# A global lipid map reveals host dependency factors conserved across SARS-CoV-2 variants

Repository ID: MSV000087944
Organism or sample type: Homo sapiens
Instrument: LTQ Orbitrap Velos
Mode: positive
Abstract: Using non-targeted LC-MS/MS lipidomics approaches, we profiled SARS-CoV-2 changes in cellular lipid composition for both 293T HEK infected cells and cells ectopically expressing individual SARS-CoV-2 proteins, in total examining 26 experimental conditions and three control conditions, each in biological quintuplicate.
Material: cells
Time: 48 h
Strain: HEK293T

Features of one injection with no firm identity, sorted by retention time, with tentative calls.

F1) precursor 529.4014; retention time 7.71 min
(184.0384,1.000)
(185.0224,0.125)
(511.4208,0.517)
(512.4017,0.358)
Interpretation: Tentative composition C32H53N2O4+. This scan alone may not settle the call.

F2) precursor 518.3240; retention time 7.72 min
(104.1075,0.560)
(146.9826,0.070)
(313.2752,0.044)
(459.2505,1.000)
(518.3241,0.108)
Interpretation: Likely the lipid LPC 16:0 (C24H50NO7P, [M+Na]+). (p = 0.73).
Assigned peaks: 104.1075: C5H14NO+; 146.9826: C2H5NaO4P+; 313.2752: C19H37O3+; 459.2505: C21H41NaO7P+ (loss of C3H9N); 518.3241: precursor

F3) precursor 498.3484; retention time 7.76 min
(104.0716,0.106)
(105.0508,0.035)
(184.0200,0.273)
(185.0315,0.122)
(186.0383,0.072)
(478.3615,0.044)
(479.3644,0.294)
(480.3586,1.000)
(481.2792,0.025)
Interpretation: Tentative composition C24H51NO7P+. The selected precursor is its M+2 isotope peak.

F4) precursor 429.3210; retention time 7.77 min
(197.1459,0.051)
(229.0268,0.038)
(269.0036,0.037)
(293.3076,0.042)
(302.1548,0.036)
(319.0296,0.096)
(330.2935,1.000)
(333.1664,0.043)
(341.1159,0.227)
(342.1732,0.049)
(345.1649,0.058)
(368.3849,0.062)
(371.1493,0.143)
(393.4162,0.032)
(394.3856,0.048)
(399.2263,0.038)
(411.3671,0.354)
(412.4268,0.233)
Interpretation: The ion is C22H46NaO6+. This ion alone may not settle the call.

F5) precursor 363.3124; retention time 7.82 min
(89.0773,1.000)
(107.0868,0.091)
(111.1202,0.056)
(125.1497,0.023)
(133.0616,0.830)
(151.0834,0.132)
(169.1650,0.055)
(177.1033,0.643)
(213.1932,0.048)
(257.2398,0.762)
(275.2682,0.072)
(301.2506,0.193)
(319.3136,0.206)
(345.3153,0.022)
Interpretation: The ion is C20H43O5+. This scan alone may not settle the call. Some main peaks are unassigned, so the spectrum may be mixed.

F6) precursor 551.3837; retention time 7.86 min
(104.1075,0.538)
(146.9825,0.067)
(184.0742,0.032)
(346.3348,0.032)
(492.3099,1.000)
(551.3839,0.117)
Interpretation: Tentative composition C32H52N2NaO4+. This ion alone may not settle the call. (p = 0.74).
Assigned peaks: 104.1075: C5H14NO+; 492.3099: C29H43NNaO4+ (loss of C3H9N); 551.3839: precursor

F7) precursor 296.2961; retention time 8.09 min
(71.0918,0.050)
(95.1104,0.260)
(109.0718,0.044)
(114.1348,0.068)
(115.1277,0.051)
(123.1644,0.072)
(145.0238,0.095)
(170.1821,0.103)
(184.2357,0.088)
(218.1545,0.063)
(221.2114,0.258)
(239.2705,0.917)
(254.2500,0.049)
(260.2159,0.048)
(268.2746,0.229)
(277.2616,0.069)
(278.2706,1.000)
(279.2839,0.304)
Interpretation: Tentative composition C19H38NO+. This scan alone may not settle the call. Some main peaks are unassigned, so the spectrum may be mixed.

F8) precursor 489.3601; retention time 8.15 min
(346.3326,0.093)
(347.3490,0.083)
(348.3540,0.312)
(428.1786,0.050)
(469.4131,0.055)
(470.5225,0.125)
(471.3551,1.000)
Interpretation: The ion is C30H49O5+. This scan alone may not settle the call.

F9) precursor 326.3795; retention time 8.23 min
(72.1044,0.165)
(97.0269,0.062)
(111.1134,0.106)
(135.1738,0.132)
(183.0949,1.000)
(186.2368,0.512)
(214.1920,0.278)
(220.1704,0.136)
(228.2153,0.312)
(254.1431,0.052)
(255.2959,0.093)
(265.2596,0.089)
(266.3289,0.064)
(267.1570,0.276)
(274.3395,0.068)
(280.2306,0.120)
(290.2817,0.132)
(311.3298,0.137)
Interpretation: Tentative composition C22H48N+. Some main peaks are unassigned, so the spectrum may be mixed.

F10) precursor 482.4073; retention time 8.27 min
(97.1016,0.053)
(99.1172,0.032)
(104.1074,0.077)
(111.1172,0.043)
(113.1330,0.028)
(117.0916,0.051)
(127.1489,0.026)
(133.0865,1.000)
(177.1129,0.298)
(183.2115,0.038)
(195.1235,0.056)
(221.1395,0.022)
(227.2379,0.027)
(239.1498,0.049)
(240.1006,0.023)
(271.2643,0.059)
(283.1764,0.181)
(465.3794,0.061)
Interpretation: Ion C25H56NO7+, likely [M+NH4]+ of C25H52O7; structure open. (p = 0.86).
Candidates for C25H52O7 [M+NH4]+, with the chance of each: CCCCCCCCCCCCCOCCOCCOCCOCCOCCOCCO (20%); CCCCCCCCCCCC(C)OCCOCCOCCOCCOCCOCCO (in silico) (8%); other (72%)
Assigned peaks: 97.1016: C7H13+; 111.1172: C8H15+; 117.0916: C6H13O2+; 195.1235: C8H19O5+; 239.1498: C10H23O6+; 283.1764: C12H27O7+; 465.3794: C25H53O7+ (loss of NH3)

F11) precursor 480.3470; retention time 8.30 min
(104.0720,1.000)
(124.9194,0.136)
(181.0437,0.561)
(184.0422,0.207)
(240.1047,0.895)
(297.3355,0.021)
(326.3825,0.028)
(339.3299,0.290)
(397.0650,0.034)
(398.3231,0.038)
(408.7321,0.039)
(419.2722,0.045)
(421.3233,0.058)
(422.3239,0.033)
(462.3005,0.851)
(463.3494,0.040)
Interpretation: Tentative composition C24H51NO6P+.

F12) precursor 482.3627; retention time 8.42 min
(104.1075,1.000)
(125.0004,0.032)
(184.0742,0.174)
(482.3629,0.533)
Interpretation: Likely the lipid LPC O-16:0 (C24H52NO6P, [M+H]+). (p = 0.84).
Assigned peaks: 104.1075: C5H14NO+; 184.0742: C5H15NO4P+; 482.3629: precursor

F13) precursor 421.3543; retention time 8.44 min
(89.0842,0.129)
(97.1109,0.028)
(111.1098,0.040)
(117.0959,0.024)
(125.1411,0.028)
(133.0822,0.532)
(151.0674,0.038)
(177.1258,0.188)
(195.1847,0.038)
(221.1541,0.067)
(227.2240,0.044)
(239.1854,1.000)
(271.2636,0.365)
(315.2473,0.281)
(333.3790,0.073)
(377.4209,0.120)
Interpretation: The ion is C23H49O6+. This scan alone may not settle the call.

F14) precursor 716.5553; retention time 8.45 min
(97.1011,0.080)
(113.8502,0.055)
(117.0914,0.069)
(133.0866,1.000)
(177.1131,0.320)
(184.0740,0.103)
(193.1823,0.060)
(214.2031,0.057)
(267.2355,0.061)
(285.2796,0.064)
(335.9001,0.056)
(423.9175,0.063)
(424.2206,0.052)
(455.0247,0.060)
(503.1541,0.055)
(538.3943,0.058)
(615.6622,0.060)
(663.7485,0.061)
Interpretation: Tentative composition C36H78NO12+. This spectrum alone may not be enough to confirm it. (p = 0.59).
Candidates for C36H74O12 [M+NH4]+, with the chance of each: CCCCCCCCCCCCCCOCCOCCOCCOCCOCCOCCOCCOCCOCCOCCOCCO (28%); other (72%)
Assigned peaks: 97.1011: C7H13+; 117.0914: C6H13O2+; 133.0866: C6H13O3+; 177.1131: C8H17O4+; 184.0740: C9H12O4+•; 285.2796: C18H37O2+

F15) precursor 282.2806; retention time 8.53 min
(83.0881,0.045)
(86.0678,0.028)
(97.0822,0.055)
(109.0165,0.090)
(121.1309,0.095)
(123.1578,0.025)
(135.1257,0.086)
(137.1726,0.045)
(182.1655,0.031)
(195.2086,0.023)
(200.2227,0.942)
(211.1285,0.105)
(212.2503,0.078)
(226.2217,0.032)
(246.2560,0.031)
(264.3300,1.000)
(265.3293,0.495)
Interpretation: Tentative composition C18H36NO+. This scan alone may not settle the call. Some main peaks are unassigned, so the spectrum may be mixed.

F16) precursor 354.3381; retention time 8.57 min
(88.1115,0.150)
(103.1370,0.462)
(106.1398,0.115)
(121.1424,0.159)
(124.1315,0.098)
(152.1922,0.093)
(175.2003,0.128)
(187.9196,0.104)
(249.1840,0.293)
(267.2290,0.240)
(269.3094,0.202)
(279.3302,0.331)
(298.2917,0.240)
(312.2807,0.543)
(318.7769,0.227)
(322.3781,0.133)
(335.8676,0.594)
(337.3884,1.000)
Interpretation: Tentative composition C22H44NO2+. Some main peaks are unassigned, so the spectrum may be mixed.

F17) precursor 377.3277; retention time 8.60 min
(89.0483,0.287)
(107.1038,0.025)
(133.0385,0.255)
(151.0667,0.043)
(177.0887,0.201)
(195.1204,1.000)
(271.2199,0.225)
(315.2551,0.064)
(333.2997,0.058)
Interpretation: The ion is C21H45O5+. This scan alone may not settle the call. Some main peaks are unassigned, so the spectrum may be mixed.

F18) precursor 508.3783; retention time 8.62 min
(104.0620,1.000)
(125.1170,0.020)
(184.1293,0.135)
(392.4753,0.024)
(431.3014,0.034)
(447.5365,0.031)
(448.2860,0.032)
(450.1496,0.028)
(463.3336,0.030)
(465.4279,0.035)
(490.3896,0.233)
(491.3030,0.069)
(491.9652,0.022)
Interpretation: Tentative composition C26H55NO6P+. (p = 0.59)

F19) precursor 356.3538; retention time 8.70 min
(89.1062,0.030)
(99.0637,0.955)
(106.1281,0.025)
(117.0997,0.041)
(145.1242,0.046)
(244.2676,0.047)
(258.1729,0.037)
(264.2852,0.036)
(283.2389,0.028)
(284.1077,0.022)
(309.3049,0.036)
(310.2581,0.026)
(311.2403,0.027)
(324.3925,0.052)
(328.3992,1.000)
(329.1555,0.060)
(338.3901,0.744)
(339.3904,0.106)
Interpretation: Tentative composition C22H46NO2+. Some main peaks are unassigned, so the spectrum may be mixed.

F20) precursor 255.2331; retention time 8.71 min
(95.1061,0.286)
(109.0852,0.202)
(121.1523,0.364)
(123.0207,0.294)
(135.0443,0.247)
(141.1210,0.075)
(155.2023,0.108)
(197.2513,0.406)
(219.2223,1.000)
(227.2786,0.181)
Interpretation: The ion is C16H31O2+. This scan alone may not settle the call. Some main peaks are unassigned, so the spectrum may be mixed.

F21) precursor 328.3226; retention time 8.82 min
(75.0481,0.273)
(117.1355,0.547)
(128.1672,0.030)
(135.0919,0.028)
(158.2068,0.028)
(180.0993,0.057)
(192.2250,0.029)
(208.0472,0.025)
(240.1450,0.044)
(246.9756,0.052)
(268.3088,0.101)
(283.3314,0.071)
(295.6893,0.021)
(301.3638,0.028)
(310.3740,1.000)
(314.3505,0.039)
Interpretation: Tentative composition C20H42NO2+. Some main peaks are unassigned, so the spectrum may be mixed.

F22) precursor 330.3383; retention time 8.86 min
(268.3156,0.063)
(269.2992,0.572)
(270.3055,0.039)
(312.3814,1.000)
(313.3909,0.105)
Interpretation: Tentative composition C20H44NO2+. Some main peaks are unassigned, so the spectrum may be mixed.

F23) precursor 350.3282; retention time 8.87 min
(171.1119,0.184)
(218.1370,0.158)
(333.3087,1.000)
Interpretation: Tentative composition C19H44NO4+. This ion alone may not settle the call. Some main peaks are unassigned, so the spectrum may be mixed.

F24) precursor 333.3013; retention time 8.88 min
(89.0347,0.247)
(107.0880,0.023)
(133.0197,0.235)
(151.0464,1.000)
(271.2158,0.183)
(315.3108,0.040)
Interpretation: The ion is C19H41O4+. This scan alone may not settle the call. Some main peaks are unassigned, so the spectrum may be mixed.

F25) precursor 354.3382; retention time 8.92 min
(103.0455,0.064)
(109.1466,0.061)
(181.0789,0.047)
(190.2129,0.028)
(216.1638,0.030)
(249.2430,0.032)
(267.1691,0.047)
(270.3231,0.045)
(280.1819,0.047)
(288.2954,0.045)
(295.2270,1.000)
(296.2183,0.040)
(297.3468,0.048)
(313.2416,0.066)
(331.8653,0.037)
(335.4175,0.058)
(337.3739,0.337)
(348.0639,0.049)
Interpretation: Tentative composition C22H44NO2+. This scan alone may not settle the call. Some main peaks are unassigned, so the spectrum may be mixed.
